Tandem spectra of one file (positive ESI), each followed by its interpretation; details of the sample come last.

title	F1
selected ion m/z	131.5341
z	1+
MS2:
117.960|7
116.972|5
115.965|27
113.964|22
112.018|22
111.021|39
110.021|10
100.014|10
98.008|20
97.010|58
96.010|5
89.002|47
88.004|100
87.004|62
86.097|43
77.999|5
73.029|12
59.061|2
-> No confident match or formula. Retention time: 436 s.

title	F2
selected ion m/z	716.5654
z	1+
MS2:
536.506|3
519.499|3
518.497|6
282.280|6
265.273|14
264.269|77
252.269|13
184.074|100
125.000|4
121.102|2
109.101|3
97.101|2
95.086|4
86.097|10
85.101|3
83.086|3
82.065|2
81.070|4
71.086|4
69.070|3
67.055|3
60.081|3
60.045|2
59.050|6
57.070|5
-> Fragments with one fitting formula: 86.097 C5H12N+, 59.050 C3H7O+. Retention time: 393 s.

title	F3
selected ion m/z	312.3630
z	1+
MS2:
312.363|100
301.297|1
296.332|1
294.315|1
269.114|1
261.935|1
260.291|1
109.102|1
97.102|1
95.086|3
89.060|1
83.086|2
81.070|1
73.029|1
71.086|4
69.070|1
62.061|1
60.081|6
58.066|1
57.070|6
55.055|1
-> Candidate ion formulas, none certain: C21H46N+ (score 0.85, explains 72%). Assuming C21H46N+: peaks explained: 296.332 C20H42N+, 97.102 C7H13+, 83.086 C6H11+, 71.086 C5H11+, 69.070 C5H9+, 60.081 C3H10N+, 58.066 C3H8N+, 57.070 C4H9+, 55.055 C4H7+. Retention time: 393 s.

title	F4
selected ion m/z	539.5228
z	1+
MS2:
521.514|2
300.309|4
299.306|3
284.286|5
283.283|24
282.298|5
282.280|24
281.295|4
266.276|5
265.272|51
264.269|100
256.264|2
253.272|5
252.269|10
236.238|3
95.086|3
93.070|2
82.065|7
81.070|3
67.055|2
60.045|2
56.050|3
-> A weak lead: Cer 34:1;O2, C34H67NO3, [M+H]+. What was isolated is the M+1 isotope of that ion. Retention time: 453 s.

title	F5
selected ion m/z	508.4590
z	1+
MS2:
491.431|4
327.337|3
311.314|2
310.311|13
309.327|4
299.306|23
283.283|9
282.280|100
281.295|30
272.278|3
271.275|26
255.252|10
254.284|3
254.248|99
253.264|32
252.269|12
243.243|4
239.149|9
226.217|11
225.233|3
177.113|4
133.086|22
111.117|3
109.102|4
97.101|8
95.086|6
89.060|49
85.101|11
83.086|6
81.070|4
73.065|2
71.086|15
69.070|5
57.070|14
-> Fragments with one fitting formula: 133.086 C6H13O3+, 97.101 C7H13+, 95.086 C7H11+, 89.060 C4H9O2+, 85.101 C6H13+, 83.086 C6H11+, 71.086 C5H11+, 69.070 C5H9+, 57.070 C4H9+. Possible markers: 133.086 (polyethylene glycol unit), 89.060 (polyethylene glycol unit). Retention time: 372 s.

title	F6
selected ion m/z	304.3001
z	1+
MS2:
304.300|100 C21H38N+ precursor
212.238|2 C14H30N+ (C7H8 lost)
91.054|4 C7H7+
90.977|8
85.101|1 C6H13+
81.053|1
80.050|27 C5H6N+
71.086|2 C5H11+
58.066|1 C3H8N+
57.070|4 C4H9+
-> [M]+ of C21H38N; a weak lead is Benzododecinium, CCCCCCCCCCCC[N+](C)(C)Cc1ccccc1 or something close to it. Retention time: 462 s.
Ranked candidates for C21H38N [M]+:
- Benzododecinium, CCCCCCCCCCCC[N+](C)(C)Cc1ccccc1: 0.51
- Cetylpyridinium, CCCCCCCCCCCCCCCC[n+]1ccccc1: 0.10
- something else: 0.39

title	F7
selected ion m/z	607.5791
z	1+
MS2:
607.578|7 C38H75N2O3+ precursor
590.627|5
341.317|10 C20H41N2O2+
340.358|10 C22H46NO+
327.337|9 C20H43N2O+
325.294|9
324.290|42 C20H38NO2+
323.306|23 C20H39N2O+
311.314|12
310.311|58 C20H40NO+
309.327|16 C20H41N2+
286.311|4
282.279|9 C18H36NO+
278.284|13 C19H36N+
268.300|33 C18H38N+
268.264|6 C17H34NO+
265.272|6
264.269|36 C18H34N+
254.284|6 C17H36N+
254.248|13 C16H32NO+
252.269|5 C17H34N+
251.257|10
250.253|53 C17H32N+
238.253|5 C16H32N+
237.241|22
236.238|100 C16H30N+
224.238|9 C15H30N+
97.101|7 C7H13+
95.086|6 C7H11+
83.086|7 C6H11+
82.065|10 C5H8N+
81.070|6 C6H9+
69.070|6 C5H9+
67.055|5 C5H7+
59.050|5 C3H7O+
57.070|4 C4H9+
-> A weak lead: Cer 38:3;O2, C38H71NO3, [M+NH4]+. Retention time: 447 s.

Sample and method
Organism: Mus musculus
Mass spectrometer: Q-Exactive
Preparation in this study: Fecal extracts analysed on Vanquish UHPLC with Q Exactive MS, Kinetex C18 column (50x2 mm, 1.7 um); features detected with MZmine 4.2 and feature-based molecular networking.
Study design: Apoe knockout mice were fed a high fat high cholesterol or regular chow diet and exposed to intermittent hypoxia and hypercapnia or room air for 10 weeks. Fecal metabolomes were profiled longitudinally by LC-MS/MS to see how diet and gas exposure change the gut metabolome.
This injection: material: feces; genotype: Apoe knockout
Project: ApoEKO IHC mousegut
